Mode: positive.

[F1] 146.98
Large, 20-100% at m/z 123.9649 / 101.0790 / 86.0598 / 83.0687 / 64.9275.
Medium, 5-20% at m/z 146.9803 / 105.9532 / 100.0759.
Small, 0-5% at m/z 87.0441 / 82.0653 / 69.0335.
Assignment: Reads as inorganic or metal-containing ion. A better scan would help confirm this. (p = 0.78). tR 637 s.

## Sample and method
Species: Homo sapiens
Acquired on: Q Exactive
Study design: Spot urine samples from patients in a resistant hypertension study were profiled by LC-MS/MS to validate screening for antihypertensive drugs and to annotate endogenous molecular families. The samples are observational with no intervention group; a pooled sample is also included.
Smoking: NonSmoker
Clinical group: resistant hypertension patients
Extract: chloroform/methanol/water (1:3:1)
Material: urine
Method: pHILIC, Q Exactive, positive mode MS/MS
Title: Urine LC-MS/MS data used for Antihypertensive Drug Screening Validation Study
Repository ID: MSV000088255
